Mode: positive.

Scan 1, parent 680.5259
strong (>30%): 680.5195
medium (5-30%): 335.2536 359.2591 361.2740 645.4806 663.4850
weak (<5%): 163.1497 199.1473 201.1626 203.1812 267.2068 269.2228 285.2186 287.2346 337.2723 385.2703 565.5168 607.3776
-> No confident formula. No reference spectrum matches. Retention time: 406 s.

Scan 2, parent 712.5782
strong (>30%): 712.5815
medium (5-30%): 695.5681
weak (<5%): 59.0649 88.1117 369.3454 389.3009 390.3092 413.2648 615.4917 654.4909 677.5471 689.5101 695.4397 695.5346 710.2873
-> Mass differences fit H2O + NH3 to 677.5471. Low-mass fragments fit 88.1117 C5H14N+. No confident formula. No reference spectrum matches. Retention time: 453 s.

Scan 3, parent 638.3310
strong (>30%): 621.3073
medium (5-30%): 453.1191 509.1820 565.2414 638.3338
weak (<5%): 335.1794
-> Mass differences fit NH3 to 621.3073. Tentative formulas, best first: C36H47F2N3O3P+, score 0.10. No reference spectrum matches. Retention time: 363 s.

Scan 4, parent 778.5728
strong (>30%): 184.0734 [C5H15NO4P+] 732.5464 [C44H77O6P+•] 733.5514 [C44H78O6P+ loss of CH3NO]
medium (5-30%): 595.4675 [C32H68O7P+ loss of C13H13N] 719.4502 719.4761 776.0569
weak (<5%): 185.0779 719.5312
-> Best ion formula, uncertain: C45H81NO7P+. Retention time: 364 s.

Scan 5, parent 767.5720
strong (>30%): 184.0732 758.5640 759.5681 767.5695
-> Best ion formula, uncertain: C44H81NO7P+. The selected precursor is its M+1 isotope peak. Retention time: 379 s.

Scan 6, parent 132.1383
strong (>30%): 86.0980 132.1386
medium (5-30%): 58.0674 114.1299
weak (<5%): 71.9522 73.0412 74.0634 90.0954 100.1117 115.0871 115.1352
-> Best ion formula, uncertain: C7H18NO+. This spectrum alone may not be enough to confirm it. Retention time: 322 s.

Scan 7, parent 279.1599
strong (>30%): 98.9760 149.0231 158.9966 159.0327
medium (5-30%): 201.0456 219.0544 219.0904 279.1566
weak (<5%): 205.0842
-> Likely calcium adduct ion: CaC10H27N2O4+. Retention time: 457 s.

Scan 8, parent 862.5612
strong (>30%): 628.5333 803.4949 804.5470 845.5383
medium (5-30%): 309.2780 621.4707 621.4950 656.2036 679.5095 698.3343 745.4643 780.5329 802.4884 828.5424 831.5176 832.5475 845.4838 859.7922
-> Mass differences fit NH3 to 845.5383, C3H9N to 803.4949. No confident formula. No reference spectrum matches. Retention time: 362 s.

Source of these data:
Species: Rattus norvegicus
Study design: Plasma metabolomics of rats selected for high or low response to training (HRT, LRT) or high or low intrinsic running capacity (HCR, LCR). Aged rats were trained or left untrained, and young, mature and old animals were compared.
Sample metadata: sex: Male; treatment: untrained control; method: RP LC-QTOF; time: 126 week of age; strain: high capacity runner (HCR); material: plasma
Study: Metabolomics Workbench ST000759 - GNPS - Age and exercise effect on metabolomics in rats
